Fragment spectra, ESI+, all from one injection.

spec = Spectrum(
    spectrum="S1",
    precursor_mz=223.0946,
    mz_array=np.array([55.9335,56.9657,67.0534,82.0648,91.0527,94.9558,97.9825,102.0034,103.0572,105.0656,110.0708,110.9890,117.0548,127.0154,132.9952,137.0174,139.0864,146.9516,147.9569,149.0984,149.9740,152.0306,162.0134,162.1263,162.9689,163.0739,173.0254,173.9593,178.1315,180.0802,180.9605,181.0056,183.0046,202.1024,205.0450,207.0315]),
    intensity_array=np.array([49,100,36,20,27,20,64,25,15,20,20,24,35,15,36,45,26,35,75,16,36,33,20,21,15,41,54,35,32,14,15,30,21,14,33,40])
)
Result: Precursor loses C2H4O2 to 163.0739, C5H8O4 to 91.0527. Low-mass fragments fit 117.0548 C5H9O3+, 110.0708 C5H8N3+, 105.0656 C3H9N2O2+, 82.0648 C5H8N+, 67.0534 C5H7+. Commonly read as 110.0708 (histidine immonium), though other structures fit.

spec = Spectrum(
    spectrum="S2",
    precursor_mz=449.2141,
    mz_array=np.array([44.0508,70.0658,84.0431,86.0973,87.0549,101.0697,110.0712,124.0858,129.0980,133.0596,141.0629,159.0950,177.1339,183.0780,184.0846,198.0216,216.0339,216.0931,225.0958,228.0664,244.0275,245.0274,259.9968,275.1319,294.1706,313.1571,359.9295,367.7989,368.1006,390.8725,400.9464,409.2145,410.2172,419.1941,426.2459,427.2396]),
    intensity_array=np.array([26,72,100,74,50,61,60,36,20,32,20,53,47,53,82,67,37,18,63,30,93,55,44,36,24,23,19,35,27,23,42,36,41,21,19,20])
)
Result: Low-mass fragments fit 87.0549 C3H7N2O+, 70.0658 C4H8N+. Commonly read as 70.0658 (proline immonium), though other structures fit.

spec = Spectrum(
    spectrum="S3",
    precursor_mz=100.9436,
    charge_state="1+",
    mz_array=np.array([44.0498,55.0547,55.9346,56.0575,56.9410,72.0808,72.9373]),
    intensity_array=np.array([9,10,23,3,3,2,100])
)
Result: Unassigned.

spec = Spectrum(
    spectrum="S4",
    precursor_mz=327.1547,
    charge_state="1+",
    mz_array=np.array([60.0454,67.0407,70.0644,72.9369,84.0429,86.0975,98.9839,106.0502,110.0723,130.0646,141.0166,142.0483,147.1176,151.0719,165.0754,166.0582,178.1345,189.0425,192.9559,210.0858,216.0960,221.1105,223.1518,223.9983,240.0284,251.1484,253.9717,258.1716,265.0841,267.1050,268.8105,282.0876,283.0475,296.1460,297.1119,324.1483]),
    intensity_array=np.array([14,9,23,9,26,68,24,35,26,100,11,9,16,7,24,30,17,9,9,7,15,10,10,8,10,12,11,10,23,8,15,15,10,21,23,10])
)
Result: Low-mass fragments fit 130.0646 C9H8N+, 106.0502 C3H8NO3+, 70.0644 C4H8N+. Commonly read as 130.0646 (indole methylene), 70.0644 (proline immonium), though other structures fit.

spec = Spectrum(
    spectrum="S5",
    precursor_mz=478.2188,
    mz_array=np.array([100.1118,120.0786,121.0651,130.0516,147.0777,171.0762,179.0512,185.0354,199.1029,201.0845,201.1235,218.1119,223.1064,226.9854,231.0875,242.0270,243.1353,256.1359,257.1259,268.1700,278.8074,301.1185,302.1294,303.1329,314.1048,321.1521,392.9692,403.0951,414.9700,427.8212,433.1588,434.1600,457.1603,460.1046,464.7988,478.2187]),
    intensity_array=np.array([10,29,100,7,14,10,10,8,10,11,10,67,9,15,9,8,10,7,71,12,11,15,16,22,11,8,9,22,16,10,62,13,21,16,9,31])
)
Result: Low-mass fragments fit 171.0762 C7H11N2O3+, 121.0651 C8H9O+, 100.1118 C6H14N+.

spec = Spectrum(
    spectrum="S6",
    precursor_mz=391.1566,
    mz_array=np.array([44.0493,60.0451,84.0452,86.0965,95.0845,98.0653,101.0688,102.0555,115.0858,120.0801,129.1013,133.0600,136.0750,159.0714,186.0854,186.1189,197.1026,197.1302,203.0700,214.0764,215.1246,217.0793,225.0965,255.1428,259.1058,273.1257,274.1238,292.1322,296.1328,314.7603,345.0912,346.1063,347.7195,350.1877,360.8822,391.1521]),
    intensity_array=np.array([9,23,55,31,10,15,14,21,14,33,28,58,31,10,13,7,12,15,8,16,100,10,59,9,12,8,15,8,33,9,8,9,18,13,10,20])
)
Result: Precursor loses C6H8O6 to 215.1246. Low-mass fragments fit 120.0801 C8H10N+, 115.0858 C5H11N2O+, 102.0555 C4H8NO2+, 86.0965 C5H12N+, 60.0451 C2H6NO+, 44.0493 C2H6N+. Commonly read as 120.0801 (phenylalanine immonium), 86.0965 (leucine or isoleucine immonium), though other structures fit.

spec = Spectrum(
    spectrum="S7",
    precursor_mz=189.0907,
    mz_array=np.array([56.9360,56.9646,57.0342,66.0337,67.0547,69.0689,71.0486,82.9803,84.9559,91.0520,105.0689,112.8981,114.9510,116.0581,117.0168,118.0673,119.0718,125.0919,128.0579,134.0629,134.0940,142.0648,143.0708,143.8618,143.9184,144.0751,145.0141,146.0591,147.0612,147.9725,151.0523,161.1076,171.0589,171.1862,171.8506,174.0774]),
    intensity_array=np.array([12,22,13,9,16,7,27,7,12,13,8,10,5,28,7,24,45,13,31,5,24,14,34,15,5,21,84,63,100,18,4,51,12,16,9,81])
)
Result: Low-mass fragments fit 142.0648 C10H8N+, 105.0689 C8H9+, 69.0689 C5H9+, 67.0547 C5H7+, 66.0337 C4H4N+, 57.0342 C3H5O+.

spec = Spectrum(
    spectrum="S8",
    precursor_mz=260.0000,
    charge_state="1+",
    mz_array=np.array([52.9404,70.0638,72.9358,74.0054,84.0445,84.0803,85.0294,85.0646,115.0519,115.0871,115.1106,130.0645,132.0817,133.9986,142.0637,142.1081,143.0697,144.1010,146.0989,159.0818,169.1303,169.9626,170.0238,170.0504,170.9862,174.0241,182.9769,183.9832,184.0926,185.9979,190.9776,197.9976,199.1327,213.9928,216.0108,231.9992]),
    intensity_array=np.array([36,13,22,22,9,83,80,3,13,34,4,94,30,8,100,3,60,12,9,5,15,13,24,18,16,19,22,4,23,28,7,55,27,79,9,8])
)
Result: No annotation.

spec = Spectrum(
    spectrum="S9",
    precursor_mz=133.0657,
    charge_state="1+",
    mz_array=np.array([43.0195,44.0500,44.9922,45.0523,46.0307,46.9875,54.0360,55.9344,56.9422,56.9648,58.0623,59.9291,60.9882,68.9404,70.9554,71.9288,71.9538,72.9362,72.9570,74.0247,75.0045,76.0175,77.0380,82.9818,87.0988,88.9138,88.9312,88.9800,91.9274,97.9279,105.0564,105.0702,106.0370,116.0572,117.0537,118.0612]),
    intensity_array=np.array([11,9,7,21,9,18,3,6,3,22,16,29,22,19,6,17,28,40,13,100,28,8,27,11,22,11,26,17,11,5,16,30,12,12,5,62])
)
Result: Precursor loses CO to 105.0702. Low-mass fragments fit 105.0702 C8H9+, 77.0380 C6H5+.

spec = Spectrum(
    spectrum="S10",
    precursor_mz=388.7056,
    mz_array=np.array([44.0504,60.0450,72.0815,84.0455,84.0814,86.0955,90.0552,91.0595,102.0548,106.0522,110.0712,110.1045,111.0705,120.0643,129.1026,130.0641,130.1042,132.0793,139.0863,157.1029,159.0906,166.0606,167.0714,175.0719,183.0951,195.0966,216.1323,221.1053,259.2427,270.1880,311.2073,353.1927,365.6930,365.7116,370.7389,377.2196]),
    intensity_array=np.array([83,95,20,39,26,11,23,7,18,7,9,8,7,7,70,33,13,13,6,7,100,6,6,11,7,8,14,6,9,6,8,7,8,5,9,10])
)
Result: Low-mass fragments fit 130.0641 C9H8N+, 129.1026 C6H13N2O+, 102.0548 C4H8NO2+, 90.0552 C3H8NO2+, 86.0955 C5H12N+, 84.0814 C5H10N+, 72.0815 C4H10N+, 60.0450 C2H6NO+. Commonly read as 130.0641 (indole methylene), 84.0814 (lysine or pipecolate immonium), though other structures fit.

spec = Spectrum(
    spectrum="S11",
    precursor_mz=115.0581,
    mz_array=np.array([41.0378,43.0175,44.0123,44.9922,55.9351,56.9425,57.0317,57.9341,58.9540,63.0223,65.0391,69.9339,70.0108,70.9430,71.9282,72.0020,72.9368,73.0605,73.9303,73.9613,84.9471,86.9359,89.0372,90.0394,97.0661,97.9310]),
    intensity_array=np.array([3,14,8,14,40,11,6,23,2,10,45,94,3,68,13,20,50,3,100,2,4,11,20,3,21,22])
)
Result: No annotation.

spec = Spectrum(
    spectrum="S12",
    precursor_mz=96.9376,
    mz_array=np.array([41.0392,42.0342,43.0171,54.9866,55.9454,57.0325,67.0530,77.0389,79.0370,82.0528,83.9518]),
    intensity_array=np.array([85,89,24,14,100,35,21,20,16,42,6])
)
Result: Not annotated.

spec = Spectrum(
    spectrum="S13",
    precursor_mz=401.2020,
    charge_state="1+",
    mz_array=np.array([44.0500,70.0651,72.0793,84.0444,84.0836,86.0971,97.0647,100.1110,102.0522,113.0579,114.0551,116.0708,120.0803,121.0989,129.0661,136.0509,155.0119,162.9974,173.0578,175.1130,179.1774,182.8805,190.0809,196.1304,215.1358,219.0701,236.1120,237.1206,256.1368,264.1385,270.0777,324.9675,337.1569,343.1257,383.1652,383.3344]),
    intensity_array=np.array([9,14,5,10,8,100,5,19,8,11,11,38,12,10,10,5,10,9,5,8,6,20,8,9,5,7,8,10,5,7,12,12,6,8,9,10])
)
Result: Low-mass fragments fit 120.0803 C8H10N+, 116.0708 C5H10NO2+, 114.0551 C5H8NO2+, 86.0971 C5H12N+, 84.0444 C4H6NO+, 70.0651 C4H8N+, 44.0500 C2H6N+. Commonly read as 86.0971 (leucine or isoleucine immonium), though other structures fit.

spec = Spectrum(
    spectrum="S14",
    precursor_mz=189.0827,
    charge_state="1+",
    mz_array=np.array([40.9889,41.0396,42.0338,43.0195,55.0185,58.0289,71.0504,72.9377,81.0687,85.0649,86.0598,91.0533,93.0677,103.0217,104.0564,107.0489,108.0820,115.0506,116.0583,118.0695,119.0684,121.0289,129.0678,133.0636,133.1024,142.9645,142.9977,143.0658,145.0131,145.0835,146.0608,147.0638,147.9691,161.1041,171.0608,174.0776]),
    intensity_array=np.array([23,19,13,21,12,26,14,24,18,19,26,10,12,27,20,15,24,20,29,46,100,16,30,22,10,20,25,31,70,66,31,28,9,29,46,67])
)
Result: No confident match or formula.

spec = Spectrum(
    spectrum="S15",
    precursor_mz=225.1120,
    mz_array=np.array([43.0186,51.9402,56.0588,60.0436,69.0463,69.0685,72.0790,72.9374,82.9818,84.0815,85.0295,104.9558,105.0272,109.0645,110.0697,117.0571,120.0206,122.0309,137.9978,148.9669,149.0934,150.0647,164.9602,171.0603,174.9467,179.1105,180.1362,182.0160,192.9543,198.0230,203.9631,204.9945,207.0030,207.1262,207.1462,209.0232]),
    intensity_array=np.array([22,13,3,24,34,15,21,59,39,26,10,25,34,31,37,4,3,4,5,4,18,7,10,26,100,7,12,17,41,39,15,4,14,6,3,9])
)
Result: Low-mass fragments fit 84.0815 C5H10N+, 60.0436 C2H6NO+, 43.0186 C2H3O+. Commonly read as 84.0815 (lysine or pipecolate immonium), though other structures fit.

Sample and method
Source: Homo sapiens
Instrument: 6545 Q-TOF LC/MS
Study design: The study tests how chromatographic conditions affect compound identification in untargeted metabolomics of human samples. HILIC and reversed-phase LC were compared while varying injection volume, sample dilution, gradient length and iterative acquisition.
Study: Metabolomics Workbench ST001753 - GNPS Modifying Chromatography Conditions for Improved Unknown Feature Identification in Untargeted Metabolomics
